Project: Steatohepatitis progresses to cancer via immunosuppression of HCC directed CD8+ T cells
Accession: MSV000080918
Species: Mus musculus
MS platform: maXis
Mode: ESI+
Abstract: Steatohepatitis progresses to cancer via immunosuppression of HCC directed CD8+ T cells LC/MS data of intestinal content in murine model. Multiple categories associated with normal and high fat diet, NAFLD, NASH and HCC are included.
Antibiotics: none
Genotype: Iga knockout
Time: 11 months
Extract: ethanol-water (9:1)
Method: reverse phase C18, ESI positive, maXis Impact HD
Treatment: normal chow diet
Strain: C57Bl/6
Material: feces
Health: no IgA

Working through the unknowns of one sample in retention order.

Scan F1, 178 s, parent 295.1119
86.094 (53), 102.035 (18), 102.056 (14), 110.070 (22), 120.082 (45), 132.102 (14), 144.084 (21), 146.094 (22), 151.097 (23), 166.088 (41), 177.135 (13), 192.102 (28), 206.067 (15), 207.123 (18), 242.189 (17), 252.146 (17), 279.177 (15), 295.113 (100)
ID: By mass alone: 102.056 C4H8NO2+, 102.035 C7H4N+.

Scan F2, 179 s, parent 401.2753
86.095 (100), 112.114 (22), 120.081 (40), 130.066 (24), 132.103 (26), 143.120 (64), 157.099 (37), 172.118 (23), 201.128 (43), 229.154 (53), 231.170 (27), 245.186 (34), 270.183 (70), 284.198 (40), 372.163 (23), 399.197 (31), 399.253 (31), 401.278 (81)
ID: Composition C19H37N4O5+; not identified further. This scan alone may not settle the call.

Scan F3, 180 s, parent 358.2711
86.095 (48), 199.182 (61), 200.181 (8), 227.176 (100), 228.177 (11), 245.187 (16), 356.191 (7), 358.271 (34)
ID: Composition C18H36N3O4+; not identified further. This scan alone may not settle the call.

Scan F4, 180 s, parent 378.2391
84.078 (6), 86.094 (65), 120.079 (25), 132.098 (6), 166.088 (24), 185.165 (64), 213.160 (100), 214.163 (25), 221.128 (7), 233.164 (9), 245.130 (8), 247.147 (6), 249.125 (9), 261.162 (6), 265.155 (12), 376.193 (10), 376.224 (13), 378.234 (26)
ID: Tentatively Val-Leu-Phe, CC(C)CC(NC(=O)C(N)C(C)C)C(=O)NC(Cc1ccccc1)C(=O)O or a related isomer (C20H31N3O4, [M+H]+). Class: Polypeptides.
Structure candidates for C20H31N3O4 [M+H]+, most likely first: 15% Leu-Val-Phe, CC(C)CC(N)C(=O)NC(C(=O)NC(Cc1ccccc1)C(=O)O)C(C)C; 8% Ile-Val-Phe, CCC(C)C(N)C(=O)NC(C(=O)NC(Cc1ccccc1)C(=O)O)C(C)C; 5% Val-Ile-Phe, CCC(C)C(NC(=O)C(N)C(C)C)C(=O)NC(Cc1ccccc1)C(=O)O; 4% Val-Leu-Phe, CC(C)CC(NC(=O)C(N)C(C)C)C(=O)NC(Cc1ccccc1)C(=O)O; 68% not listed
Fragment ions: m/z 378.234 precursor; m/z 265.155 C14H21N2O3+; m/z 247.147 C19H19+; m/z 233.164 C14H21N2O+; m/z 221.128 C12H17N2O2+; m/z 213.160 C11H21N2O2+; m/z 185.165 C10H21N2O+

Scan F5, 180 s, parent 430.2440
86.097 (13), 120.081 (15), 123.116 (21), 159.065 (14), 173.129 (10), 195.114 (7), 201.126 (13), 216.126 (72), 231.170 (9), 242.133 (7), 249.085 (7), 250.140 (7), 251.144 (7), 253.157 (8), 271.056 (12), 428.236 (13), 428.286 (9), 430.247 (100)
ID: By mass alone: 123.116 C9H15+, 120.081 C8H10N+, 86.097 C5H12N+.

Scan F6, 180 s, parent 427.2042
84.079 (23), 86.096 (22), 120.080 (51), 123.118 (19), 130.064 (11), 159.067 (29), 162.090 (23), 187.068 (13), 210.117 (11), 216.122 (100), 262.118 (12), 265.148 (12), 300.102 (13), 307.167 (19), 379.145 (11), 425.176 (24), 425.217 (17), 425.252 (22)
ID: By mass alone: 130.064 C9H8N+, 120.080 C8H10N+, 86.096 C5H12N+.

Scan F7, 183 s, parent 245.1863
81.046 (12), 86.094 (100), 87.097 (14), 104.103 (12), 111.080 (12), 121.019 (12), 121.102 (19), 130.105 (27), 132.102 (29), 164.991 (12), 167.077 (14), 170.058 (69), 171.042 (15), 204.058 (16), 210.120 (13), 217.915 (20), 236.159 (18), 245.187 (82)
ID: Composition C12H25N2O3+; not identified further. This scan alone may not settle the call. Some main peaks are unassigned, so the spectrum may be mixed.

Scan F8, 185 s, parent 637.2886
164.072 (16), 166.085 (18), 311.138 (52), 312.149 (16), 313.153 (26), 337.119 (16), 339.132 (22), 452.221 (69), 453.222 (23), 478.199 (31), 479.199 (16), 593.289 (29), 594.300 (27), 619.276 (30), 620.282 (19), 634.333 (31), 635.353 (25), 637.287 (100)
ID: Ion C33H41N4O9+, likely [M+H]+ of C33H40N4O9; structure open.
Structure candidates for C33H40N4O9 [M+H]+, most likely first: 6% CC1=C(CCC(=O)O)C(=Cc2[nH]c(CC3NC(=O)C(C(O)CO)=C3C)c(C)c2CCC(=O)O)N=C1C=C1NC(=O)C(C)=C1CCO (in silico); 4% Cc1c(C=O)[nH]c(Cc2[nH]c3c(c2C)C(=O)C(C(=O)O)C3c2[nH]c(CC3NC(=O)C(CO)C3C)c(C)c2CCC(=O)O)c1CCO (in silico); 90% not listed
Fragment ions: m/z 637.287 precursor; m/z 620.282 C33H40N4O8+•; m/z 619.276 C33H39N4O8+ (loss of H2O); m/z 452.221 C30H30NO3+; m/z 339.132 C19H19N2O4+; m/z 337.119 C19H17N2O4+; m/z 313.153 C18H21N2O3+; m/z 312.149 C21H18N3+; m/z 311.138 C18H19N2O3+; m/z 166.085 C7H10N4O+•

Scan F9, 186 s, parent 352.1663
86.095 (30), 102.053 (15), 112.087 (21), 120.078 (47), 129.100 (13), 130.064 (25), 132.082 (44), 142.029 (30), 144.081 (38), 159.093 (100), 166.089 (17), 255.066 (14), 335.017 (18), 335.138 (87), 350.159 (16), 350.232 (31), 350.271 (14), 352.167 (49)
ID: Composition C20H22N3O3+; not identified further.

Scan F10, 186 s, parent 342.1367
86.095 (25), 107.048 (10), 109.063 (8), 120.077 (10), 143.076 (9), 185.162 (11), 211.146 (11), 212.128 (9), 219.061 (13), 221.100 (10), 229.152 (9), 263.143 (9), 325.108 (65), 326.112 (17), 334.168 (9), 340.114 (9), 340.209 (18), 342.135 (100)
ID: Precursor loses NH3 to 325.108.

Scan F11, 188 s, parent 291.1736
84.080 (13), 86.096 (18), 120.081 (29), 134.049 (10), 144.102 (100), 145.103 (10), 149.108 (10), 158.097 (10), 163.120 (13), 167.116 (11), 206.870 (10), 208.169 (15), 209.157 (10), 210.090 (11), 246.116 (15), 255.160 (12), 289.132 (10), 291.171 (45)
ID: Precursor loses C2H7N to 246.116. By mass alone: 144.102 C7H14NO2+, 86.096 C5H12N+.

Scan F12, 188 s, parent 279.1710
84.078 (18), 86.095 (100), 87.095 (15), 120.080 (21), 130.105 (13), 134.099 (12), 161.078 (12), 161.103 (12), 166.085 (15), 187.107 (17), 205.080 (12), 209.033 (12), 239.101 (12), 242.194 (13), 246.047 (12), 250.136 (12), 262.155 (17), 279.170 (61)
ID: Ion C15H23N2O3+, likely [M+H]+ of C15H22N2O3; structure open. Some main peaks are unassigned, so the spectrum may be mixed.

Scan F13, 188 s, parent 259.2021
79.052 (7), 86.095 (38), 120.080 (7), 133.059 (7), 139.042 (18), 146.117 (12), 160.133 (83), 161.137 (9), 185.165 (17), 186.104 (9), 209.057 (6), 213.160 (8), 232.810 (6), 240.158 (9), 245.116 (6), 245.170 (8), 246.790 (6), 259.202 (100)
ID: Ion formula probably C13H27N2O3+.
Fragment ions: m/z 259.202 precursor; m/z 213.160 C11H21N2O2+ (loss of C2H6O); m/z 185.165 C10H21N2O+ (loss of C3H6O2); m/z 160.133 C8H18NO2+ (loss of C5H9NO); m/z 146.117 C7H16NO2+; m/z 120.080 C8H10N+

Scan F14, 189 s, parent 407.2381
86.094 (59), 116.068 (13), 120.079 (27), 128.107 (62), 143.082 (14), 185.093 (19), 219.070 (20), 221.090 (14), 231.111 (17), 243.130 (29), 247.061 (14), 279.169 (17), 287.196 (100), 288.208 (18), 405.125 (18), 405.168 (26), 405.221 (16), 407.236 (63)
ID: No confident match or formula.

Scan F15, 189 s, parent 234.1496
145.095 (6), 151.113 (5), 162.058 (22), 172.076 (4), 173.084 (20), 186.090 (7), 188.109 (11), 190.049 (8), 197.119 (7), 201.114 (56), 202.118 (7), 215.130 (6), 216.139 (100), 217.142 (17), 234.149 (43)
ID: Composition C14H20NO2+; not identified further. This scan alone may not settle the call.
Fragment ions: m/z 234.149 precursor; m/z 216.139 C14H18NO+ (loss of H2O); m/z 201.114 C13H15NO+•; m/z 186.090 C12H12NO+ (loss of C2H8O); m/z 173.084 C11H11NO+•; m/z 172.076 C11H10NO+ (loss of C3H10O); m/z 151.113 C10H15O+ (loss of C4H5NO)

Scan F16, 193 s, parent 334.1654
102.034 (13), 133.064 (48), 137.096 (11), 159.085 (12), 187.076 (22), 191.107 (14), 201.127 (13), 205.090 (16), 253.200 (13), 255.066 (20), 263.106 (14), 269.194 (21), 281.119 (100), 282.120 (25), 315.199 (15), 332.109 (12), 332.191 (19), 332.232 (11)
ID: Ion formula probably C18H24NO5+.

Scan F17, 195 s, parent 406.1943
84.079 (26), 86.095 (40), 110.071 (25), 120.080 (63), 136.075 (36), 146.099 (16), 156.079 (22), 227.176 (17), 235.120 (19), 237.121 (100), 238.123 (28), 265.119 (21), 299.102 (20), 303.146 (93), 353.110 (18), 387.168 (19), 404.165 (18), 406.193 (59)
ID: By mass alone: 120.080 C8H10N+, 110.071 C5H8N3+.

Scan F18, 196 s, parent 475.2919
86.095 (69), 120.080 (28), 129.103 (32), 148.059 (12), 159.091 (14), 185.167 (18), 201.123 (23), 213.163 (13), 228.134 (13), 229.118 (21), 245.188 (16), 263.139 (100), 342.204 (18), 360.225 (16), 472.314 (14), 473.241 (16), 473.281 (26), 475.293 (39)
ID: Ion formula probably C25H39N4O5+.
Structure candidates for C25H38N4O5 [M+H]+, most likely first: 4% CC(C)CC(N)C(=O)NC(C(=O)N1CCCC1C(=O)NC(Cc1ccccc1)C(=O)O)C(C)C (in silico); 3% CCC(C)C(N)C(=O)NC(C(=O)NC(Cc1ccccc1)C(=O)N1CCCC1C(=O)O)C(C)C (in silico); 3% CCC(C)C(N)C(=O)NC(C(=O)N1CCCC1C(=O)NC(Cc1ccccc1)C(=O)O)C(C)C (in silico); 3% CCCC(N)C(=O)NC(C(=O)NC(Cc1ccccc1)C(=O)N1CCCC1C(=O)O)C(C)CC (in silico); 87% not listed
Fragment ions: m/z 475.293 precursor; m/z 263.139 C14H19N2O3+; m/z 229.118 C10H17N2O4+; m/z 228.134 C10H18N3O3+; m/z 213.163 C16H21+; m/z 201.123 C9H17N2O3+; m/z 159.091 C10H11N2+; m/z 129.103 C6H13N2O+; m/z 120.080 C8H10N+

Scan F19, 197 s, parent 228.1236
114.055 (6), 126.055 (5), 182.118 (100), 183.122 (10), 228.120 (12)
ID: Composition C11H18NO4+; not identified further. This scan alone may not settle the call.
Fragment ions: m/z 182.118 C10H16NO2+ (loss of CH2O2); m/z 126.055 C6H8NO2+; m/z 114.055 C5H8NO2+

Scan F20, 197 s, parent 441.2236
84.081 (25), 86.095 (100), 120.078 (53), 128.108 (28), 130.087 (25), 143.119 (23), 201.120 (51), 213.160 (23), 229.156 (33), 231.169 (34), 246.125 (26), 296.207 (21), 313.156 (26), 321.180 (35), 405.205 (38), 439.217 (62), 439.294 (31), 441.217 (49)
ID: By mass alone: 130.087 C6H12NO2+, 84.081 C5H10N+.

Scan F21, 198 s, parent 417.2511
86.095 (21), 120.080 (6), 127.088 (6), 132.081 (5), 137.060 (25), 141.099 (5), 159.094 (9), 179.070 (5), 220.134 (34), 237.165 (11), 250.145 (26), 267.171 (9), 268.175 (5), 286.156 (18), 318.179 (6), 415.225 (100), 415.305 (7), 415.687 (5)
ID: Ion formula probably C22H33N4O4+. This scan alone may not settle the call.

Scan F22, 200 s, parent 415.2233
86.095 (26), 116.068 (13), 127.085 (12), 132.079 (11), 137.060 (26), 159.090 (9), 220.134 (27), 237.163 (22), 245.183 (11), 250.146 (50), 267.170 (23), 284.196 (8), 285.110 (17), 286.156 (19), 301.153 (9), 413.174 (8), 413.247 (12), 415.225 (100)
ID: Ion formula probably C23H31N2O5+. This scan alone may not settle the call.

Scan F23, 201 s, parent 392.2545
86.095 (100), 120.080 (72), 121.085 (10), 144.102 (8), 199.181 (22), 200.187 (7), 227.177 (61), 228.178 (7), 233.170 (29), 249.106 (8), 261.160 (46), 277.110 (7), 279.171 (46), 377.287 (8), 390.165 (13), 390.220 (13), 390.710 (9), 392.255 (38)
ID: Tentatively Leu-Ile-Phe, CCC(C)C(NC(=O)C(N)CC(C)C)C(=O)NC(Cc1ccccc1)C(=O)O or a related isomer (C21H33N3O4, [M+H]+). Class: Polypeptides.
Structure candidates for C21H33N3O4 [M+H]+, most likely first: 14% Leu-Leu-Phe, CC(C)CC(N)C(=O)NC(CC(C)C)C(=O)NC(Cc1ccccc1)C(=O)O; 5% Ile-Leu-Phe, CCC(C)C(N)C(=O)NC(CC(C)C)C(=O)NC(Cc1ccccc1)C(=O)O; 4% Ile-Ile-Phe, CCC(C)C(N)C(=O)NC(C(=O)NC(Cc1ccccc1)C(=O)O)C(C)CC; 3% Leu-Ile-Phe, CCC(C)C(NC(=O)C(N)CC(C)C)C(=O)NC(Cc1ccccc1)C(=O)O; 74% not listed
Fragment ions: m/z 392.255 precursor; m/z 279.171 C15H23N2O3+; m/z 261.160 C15H21N2O2+; m/z 199.181 C11H23N2O+; m/z 144.102 C7H14NO2+; m/z 120.080 C8H10N+; m/z 86.095 C5H12N+

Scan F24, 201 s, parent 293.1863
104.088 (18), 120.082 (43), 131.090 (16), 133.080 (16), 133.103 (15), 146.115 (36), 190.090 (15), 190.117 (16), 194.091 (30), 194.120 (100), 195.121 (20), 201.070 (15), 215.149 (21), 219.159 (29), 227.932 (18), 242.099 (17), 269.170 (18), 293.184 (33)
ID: Ion C16H25N2O3+, likely [M+H]+ of C16H24N2O3; structure open. Some main peaks are unassigned, so the spectrum may be mixed.

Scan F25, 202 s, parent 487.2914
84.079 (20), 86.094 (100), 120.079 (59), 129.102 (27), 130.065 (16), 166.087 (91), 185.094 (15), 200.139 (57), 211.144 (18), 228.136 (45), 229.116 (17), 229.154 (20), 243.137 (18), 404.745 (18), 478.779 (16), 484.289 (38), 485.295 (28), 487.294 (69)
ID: By mass alone: 130.065 C9H8N+, 129.102 C6H13N2O+.
